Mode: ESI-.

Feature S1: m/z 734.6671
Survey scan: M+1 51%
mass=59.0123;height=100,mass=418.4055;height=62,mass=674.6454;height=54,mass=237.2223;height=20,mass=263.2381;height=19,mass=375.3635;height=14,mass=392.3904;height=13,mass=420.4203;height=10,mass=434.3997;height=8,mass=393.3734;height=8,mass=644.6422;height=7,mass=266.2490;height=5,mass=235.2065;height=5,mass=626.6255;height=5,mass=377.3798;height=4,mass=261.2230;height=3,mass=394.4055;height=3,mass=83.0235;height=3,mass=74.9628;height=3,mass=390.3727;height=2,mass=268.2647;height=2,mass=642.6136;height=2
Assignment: Composition C46H88NO5-; not identified further. Likely class: Sphingolipids. Observed at 3.6 min. Collision energy 32.5.
Peaks:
- 235.2065 C16H27O-
- 237.2223 C16H29O-
- 263.2381 C18H31O-
- 266.2490 C17H32NO-
- 393.3734 C26H49O2-
- 418.4055 C28H52NO-
- 420.4203 C28H54NO-
- 434.3997 C28H52NO2-
- 674.6454 C44H84NO3- (C2H4O2 lost)

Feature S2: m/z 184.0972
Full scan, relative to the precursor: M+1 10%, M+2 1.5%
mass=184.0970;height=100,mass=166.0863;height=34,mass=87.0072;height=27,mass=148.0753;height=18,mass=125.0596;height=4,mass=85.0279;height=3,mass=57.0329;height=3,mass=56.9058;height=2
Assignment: Neutral losses: H2O to 166.0863, 2 H2O to 148.0753. Observed at 3.8 min. Collision energy 32.5.

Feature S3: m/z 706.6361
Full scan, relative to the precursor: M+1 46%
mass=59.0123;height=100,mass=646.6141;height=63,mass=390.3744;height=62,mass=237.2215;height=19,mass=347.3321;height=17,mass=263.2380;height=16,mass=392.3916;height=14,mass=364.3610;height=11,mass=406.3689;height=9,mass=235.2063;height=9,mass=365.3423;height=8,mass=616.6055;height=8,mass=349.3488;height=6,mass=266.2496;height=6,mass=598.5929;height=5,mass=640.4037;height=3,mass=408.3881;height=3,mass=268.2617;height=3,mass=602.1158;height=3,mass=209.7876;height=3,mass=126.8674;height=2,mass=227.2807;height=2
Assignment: Composition C44H84NO5-; not identified further. Observed at 3.6 min. Collision energy 32.5.
Peaks:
- 235.2063 C16H27O-
- 237.2215 C16H29O-
- 263.2380 C18H31O-
- 347.3321 C24H43O-
- 365.3423 C24H45O2-
- 390.3744 C26H48NO-
- 406.3689 C26H48NO2-
- 598.5929 C41H76NO- (C3H8O4 lost)
- 646.6141 C42H80NO3- (C2H4O2 lost)

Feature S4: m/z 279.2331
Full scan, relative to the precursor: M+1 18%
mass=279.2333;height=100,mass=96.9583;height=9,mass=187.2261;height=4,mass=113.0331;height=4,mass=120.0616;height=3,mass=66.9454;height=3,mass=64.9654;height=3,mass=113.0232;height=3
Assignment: Ion formula probably C18H31O2-. Observed at 3.9 min. Collision energy 32.5.

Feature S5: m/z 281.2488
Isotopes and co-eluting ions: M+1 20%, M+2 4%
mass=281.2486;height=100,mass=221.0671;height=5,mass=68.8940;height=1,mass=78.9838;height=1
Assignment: Ion formula probably C18H33O2-. Observed at 3.9 min. Collision energy 32.5.

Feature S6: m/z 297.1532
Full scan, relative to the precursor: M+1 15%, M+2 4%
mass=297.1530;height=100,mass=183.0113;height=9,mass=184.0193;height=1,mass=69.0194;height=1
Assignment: Likely formula C16H26O3S ([M-H]-, ion C16H25O3S-). Likely class: Benzene and substituted derivatives. Observed at 4.0 min. Collision energy 32.5.
Structure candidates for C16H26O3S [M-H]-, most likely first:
- 4-decan-3-ylbenzenesulfonic acid, CCCCCCCC(CC)c1ccc(S(=O)(=O)O)cc1: 0.23
- 4-(7-methylnonan-3-yl)benzenesulfonic acid, CCC(C)CCCC(CC)c1ccc(S(=O)(=O)O)cc1: 0.04
- not listed: 0.73
Peaks:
- 183.0113 C8H7O3S- (C8H18 lost)
- 297.1530 C16H25O3S- precursor

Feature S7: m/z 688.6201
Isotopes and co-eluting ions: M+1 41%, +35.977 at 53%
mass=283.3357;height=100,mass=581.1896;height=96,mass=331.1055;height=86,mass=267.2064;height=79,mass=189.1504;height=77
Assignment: Ion formula probably C42H83NNaO4-. This ion alone may not settle the call. Some main peaks are unassigned, so the spectrum may be mixed. Observed at 3.7 min. Collision energy 32.5.

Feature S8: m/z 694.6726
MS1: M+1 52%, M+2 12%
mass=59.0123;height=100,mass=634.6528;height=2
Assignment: Ion formula probably C44H88NO4-. This ion alone may not settle the call. Some main peaks are unassigned, so the spectrum may be mixed. Observed at 3.7 min. Collision energy 32.5.

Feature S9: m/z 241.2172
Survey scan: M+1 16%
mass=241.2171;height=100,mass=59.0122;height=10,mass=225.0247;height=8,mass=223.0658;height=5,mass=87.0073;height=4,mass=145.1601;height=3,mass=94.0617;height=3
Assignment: Ion formula probably C15H29O2-. Observed at 3.9 min. Collision energy 32.5.

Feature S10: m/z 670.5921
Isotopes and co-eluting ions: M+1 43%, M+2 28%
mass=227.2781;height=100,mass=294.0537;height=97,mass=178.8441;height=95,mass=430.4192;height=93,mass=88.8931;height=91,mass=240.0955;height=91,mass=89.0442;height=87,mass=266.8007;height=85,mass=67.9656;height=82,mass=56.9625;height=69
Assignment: Ion formula probably C41H81ClNO3-. This ion alone may not settle the call. Some main peaks are unassigned, so the spectrum may be mixed. Observed at 3.6 min. Collision energy 32.5.

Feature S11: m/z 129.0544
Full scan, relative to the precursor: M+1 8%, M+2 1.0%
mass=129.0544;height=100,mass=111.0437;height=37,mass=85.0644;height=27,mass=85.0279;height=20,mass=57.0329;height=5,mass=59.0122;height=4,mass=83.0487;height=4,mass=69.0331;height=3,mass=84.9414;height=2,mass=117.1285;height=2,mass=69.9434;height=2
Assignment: Neutral losses: H2O to 111.0437, CO2 to 85.0644. Observed at 3.9 min. Collision energy 32.5.

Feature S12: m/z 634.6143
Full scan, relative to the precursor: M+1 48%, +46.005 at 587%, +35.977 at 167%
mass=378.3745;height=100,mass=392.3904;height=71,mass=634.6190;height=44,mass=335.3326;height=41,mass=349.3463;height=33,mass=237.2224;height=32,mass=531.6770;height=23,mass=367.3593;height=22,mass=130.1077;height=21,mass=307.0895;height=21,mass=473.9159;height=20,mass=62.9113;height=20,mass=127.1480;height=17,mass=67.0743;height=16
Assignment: Ion formula probably C41H80NO3-. Observed at 3.6 min. Collision energy 32.5.

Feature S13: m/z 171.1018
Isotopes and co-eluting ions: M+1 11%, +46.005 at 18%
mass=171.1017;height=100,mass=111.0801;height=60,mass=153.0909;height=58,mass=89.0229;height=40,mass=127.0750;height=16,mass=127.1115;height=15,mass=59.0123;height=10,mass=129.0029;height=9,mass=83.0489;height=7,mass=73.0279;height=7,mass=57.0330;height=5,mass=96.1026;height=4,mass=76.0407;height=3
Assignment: Ion formula probably C9H15O3-. Observed at 3.9 min. Collision energy 32.5.

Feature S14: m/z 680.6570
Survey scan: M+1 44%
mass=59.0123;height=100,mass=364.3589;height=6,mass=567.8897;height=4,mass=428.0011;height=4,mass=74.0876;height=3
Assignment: Ion formula probably C43H86NO4-. This ion alone may not settle the call. Some main peaks are unassigned, so the spectrum may be mixed. Observed at 3.7 min. Collision energy 32.5.

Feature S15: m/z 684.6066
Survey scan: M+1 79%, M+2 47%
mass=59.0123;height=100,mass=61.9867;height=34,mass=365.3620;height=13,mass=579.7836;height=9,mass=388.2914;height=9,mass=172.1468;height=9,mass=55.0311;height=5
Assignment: Ion formula probably C42H83ClNO3-. This ion alone may not settle the call. Some main peaks are unassigned, so the spectrum may be mixed. Observed at 3.6 min. Collision energy 32.5.

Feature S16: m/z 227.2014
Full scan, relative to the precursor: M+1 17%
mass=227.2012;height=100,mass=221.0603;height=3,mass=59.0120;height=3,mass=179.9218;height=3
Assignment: Ion formula probably C14H27O2-. Observed at 3.9 min. Collision energy 32.5.

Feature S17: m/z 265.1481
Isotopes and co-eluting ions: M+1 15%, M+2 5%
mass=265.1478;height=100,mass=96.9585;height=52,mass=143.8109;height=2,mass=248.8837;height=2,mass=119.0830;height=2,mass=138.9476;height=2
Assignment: Ion formula probably C12H25O4S-. Observed at 3.8 min. Collision energy 32.5.

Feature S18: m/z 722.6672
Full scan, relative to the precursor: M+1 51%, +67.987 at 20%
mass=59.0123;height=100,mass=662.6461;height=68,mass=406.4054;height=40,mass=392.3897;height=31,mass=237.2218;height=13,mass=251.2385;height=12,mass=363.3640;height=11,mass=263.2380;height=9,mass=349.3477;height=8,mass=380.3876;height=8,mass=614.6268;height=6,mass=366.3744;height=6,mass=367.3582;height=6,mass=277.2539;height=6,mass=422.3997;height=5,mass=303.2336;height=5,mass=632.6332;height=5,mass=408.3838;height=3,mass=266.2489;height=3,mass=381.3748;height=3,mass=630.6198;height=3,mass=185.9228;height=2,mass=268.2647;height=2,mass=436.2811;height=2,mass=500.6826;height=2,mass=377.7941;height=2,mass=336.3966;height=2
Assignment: Composition C45H88NO5-; not identified further. Observed at 3.6 min. Collision energy 32.5.

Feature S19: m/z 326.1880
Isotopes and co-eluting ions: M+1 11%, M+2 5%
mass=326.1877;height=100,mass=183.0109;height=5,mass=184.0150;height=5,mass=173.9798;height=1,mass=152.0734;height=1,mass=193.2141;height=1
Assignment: Composition C18H29O3S-; not identified further. The selected precursor is its M+1 isotope peak. Observed at 4.0 min. Collision energy 32.5.

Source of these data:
Sample origin: Homo sapiens
Acquired on: Thermo Q Exactive Orbitrap
Method: reversed-phase C18, negative mode
Extract: methanol
Material: whole blood
Clinical group: healthy control
This injection: chromatography: Reversed phase; Phenomenex Kinetex C18 (30 x 2.1mm,1.7um); sample source: Whole blood
Title: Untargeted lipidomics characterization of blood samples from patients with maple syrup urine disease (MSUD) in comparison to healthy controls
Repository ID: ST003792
